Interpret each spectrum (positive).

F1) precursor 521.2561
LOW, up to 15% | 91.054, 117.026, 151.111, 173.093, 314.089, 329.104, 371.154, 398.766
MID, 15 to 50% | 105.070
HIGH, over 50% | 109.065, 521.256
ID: Small ions: 109.065 C7H9O+, 105.070 C8H9+. No formula scored well. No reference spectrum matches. Observed at 7.2 min.

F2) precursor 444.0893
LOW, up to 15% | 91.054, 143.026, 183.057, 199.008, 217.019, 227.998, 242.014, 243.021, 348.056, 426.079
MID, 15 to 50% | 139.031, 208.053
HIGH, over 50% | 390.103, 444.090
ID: Small ions: 91.054 C7H7+. No formula scored well. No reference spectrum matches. Observed at 5.9 min.

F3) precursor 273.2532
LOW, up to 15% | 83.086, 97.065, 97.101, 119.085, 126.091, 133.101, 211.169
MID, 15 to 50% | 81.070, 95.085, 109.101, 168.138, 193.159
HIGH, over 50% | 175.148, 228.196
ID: Mass differences fit C2H7N to 228.196. Small ions: 109.101 C8H13+, 97.101 C7H13+, 95.085 C7H11+, 83.086 C6H11+. Ranked ion formulas (unconfirmed): C15H33N2O2+ (67% of fragment height). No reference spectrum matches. Observed at 3.7 min.

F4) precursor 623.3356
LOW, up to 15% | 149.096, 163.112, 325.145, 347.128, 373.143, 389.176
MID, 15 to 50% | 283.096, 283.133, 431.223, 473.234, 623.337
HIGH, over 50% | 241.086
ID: Small ions: 149.096 C10H13O+. Ranked ion formulas (unconfirmed): C40H47O6+ (100% of fragment height). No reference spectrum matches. Observed at 6.4 min.

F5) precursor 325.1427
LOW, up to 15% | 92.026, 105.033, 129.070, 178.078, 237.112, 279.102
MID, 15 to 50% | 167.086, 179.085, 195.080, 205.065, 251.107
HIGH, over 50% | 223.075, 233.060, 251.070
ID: Mass differences fit C6H10O4 to 179.085. Fragment formulas: 251.107 C17H15O2+, 251.070 C16H11O3+, 223.075 C15H11O2+, 167.086 C13H11+. Ion C20H21O4+, likely [M+H]+ of C20H20O4; structure open. Confidence 0.97. Observed at 5.2 min.
Chance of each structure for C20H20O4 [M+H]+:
- diethyl (E)-2,3-diphenylbut-2-enedioate, CCOC(=O)C(=C(C(=O)OCC)c1ccccc1)c1ccccc1: 34%
- something else: 66%

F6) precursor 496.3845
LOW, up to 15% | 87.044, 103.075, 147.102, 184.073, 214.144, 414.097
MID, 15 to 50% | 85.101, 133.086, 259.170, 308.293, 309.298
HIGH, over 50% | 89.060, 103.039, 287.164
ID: Ion C25H54NO8+, likely [M+NH4]+ of C25H50O8; structure open. Class: Carboxylic acids and derivatives. This scan alone may not settle the call. Confidence 0.88. Observed at 6.1 min.

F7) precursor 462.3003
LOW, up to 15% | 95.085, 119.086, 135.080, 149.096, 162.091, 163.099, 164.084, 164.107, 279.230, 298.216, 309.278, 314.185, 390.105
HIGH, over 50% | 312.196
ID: Peaks explained: 312.196 C20H26NO2+, 164.107 C10H14NO+, 149.096 C10H13O+, 135.080 C9H11O+. Best ion formula, uncertain: C30H40NO3+. Confidence 0.51. Observed at 6.8 min.

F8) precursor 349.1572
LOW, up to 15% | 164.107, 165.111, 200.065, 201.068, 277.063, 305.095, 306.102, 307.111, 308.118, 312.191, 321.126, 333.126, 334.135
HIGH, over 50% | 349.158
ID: Mass differences fit C2H4 to 321.126, C3H6 to 307.111. Small ions: 164.107 C10H14NO+. Ranked ion formulas (unconfirmed): C18H25N2O3S+ (80% of fragment height). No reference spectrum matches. Observed at 6.0 min.

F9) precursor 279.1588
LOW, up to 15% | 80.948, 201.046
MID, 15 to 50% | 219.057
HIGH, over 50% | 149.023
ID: Ion C16H23O4+, likely [M+H]+ of C16H22O4; structure open. Confidence 0.98. Observed at 3.8 min.
Chance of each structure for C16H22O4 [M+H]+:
- Dibutyl phthalate, CCCCOC(=O)c1ccccc1C(=O)OCCCC: 30%
- Diisobutyl phthalate, CC(C)COC(=O)c1ccccc1C(=O)OCC(C)C: 8%
- something else: 62%

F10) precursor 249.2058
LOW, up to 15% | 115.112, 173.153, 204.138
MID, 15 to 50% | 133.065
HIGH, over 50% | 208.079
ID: Best ion formula, uncertain: C13H29O4+. This scan alone may not settle the call. Some main peaks are unassigned, so the spectrum may be mixed. Observed at 3.8 min.

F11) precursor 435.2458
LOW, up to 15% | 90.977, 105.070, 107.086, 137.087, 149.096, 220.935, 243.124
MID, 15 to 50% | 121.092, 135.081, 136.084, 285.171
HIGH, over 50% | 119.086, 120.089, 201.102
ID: Small ions: 135.081 C9H11O+, 119.086 C9H11+, 107.086 C8H11+, 105.070 C8H9+. No formula scored well. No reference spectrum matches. Observed at 4.5 min.

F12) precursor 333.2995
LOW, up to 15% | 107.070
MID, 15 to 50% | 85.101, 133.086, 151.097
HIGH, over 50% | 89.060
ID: Main product ions: 151.097 C6H15O4+, 85.101 C6H13+. [M+H]+ of C19H40O4; a weak lead is 2-[2-(2-tridecoxyethoxy)ethoxy]ethanol, CCCCCCCCCCCCCOCCOCCOCCO or something close to it. Confidence 0.62. Observed at 6.1 min.
Chance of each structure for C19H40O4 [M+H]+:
- 2-[2-(2-tridecoxyethoxy)ethoxy]ethanol, CCCCCCCCCCCCCOCCOCCOCCO: 62%
- 2-[2-[2-(11-methyldodecoxy)ethoxy]ethoxy]ethanol, CC(C)CCCCCCCCCCOCCOCCOCCO: 4%
- something else: 34%

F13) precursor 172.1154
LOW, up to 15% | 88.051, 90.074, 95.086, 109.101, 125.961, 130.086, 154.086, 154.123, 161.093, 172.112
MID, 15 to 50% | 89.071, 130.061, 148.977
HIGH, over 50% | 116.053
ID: Mass differences fit C4H8 to 116.053. Ion C9H18NS+, likely [M+H]+ of C9H17NS; structure open. Confidence 0.72. Observed at 6.8 min.
Chance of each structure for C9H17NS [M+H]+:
- CC1=NC(CC(C)C)SC1C: 9%
- CCC(C)CCCCN=C=S (in silico): 3%
- something else: 88%

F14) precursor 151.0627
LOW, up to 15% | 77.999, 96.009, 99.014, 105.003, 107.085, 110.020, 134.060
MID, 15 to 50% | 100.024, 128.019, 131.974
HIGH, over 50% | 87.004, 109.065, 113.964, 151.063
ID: Small ions: 109.065 C7H9O+. No formula scored well. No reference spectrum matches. Observed at 4.3 min.

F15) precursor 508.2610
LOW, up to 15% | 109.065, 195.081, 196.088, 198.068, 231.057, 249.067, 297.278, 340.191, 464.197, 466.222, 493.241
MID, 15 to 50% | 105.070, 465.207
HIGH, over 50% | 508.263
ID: Small ions: 109.065 C7H9O+, 105.070 C8H9+. Ranked ion formulas (unconfirmed): C30H39NO4P+ (92% of fragment height). If right, neutral C30H38NO4P, [M+H]+. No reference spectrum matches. Observed at 6.9 min.

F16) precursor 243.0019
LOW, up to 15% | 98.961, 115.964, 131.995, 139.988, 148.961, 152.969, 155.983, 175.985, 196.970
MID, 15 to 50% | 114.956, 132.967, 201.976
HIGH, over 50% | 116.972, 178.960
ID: Likely inorganic or metal-containing ion. Confidence 0.80. Observed at 7.8 min.

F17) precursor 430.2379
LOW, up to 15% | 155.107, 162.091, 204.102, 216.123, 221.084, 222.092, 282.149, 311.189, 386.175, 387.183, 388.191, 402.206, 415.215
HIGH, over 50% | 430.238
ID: Mass differences fit C2H4 to 402.206, C3H6 to 388.191. Fragments: 204.102 C12H14NO2+, 162.091 C10H12NO+, 155.107 C9H15O2+. Ion C28H32NO3+, likely [M+H]+ of C28H31NO3; structure open. Confidence 0.74. Observed at 6.1 min.

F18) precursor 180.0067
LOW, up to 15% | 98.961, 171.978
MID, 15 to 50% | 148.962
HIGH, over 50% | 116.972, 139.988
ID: Likely inorganic or metal-containing ion. Confidence 0.80. Observed at 9.0 min.

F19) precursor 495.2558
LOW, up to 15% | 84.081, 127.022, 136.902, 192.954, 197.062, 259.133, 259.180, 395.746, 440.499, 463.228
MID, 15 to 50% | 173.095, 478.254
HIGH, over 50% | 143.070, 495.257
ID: Small ions: 143.070 C7H11O3+, 84.081 C5H10N+. No formula scored well. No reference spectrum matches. Observed at 5.0 min.

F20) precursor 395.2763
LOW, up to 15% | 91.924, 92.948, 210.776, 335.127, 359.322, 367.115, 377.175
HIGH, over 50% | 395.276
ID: Composition C21H40NaO5+; not identified further. Another ion of the same compound would help confirm this. Observed at 5.5 min.

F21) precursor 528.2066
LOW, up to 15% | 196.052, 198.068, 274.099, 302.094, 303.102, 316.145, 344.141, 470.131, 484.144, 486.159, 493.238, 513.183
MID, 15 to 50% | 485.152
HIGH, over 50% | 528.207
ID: Mass differences fit C3H6 to 486.159. No formula scored well. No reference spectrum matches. Observed at 7.1 min.

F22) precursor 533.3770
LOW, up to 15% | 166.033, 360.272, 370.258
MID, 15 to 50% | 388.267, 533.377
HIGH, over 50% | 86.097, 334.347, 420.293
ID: Small ions: 86.097 C5H12N+. Ranked ion formulas (unconfirmed): C31H53N2O3S+ (96% of fragment height). If right, neutral C31H52N2O3S, [M+H]+. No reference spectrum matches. Observed at 7.4 min.

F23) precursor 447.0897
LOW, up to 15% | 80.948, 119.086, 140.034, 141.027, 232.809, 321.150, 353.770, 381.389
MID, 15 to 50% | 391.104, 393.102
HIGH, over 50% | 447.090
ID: Small ions: 140.034 C6H6NO3+, 119.086 C9H11+. No formula scored well. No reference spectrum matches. Observed at 5.9 min.

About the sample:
Species: Homo sapiens
Instrument: Q Exactive
Clinical group: no disease reported
Material: tooth powder
Method: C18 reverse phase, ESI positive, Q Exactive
Extract: methanol-water (1:1)
Data set: phase2 1000 teeth
MassIVE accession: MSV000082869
